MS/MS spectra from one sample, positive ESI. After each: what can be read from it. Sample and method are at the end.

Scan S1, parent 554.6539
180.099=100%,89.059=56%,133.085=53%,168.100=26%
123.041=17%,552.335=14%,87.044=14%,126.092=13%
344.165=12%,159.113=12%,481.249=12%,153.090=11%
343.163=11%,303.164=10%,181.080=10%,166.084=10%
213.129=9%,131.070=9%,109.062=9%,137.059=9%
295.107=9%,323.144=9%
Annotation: Fragments with one fitting formula: 126.092 C7H12NO+, 89.059 C4H9O2+, 87.044 C4H7O2+. Possible markers: 89.059 (polyethylene glycol unit). Retention 4.5 min.

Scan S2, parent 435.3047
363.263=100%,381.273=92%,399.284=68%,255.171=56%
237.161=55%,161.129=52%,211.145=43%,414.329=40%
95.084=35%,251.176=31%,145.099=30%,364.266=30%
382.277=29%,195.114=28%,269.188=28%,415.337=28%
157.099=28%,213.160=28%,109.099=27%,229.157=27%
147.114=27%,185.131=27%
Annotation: Tentative formulas, best first: C24H44NaO5+ (68% of fragment height). Precursor loses 2 H2O to 399.284, 3 H2O to 381.273. Retention 4.8 min.

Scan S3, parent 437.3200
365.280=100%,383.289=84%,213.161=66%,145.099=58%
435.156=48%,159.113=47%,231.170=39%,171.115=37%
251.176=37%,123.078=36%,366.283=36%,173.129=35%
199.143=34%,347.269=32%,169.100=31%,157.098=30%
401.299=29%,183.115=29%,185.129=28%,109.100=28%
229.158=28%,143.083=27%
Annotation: Precursor loses 2 H2O to 401.299, 3 H2O to 383.289. Fragments with one fitting formula: 109.100 C8H13+. Retention 5.0 min.

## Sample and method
Species: Homo sapiens
MS platform: maXis
Run details: extract: 90% ethanol, resuspended in 50% methanol; method: C18 RP-UHPLC, positive ESI, Bruker maXis Impact HD; material: feces (swab extract)
Dataset: feeding study
MassIVE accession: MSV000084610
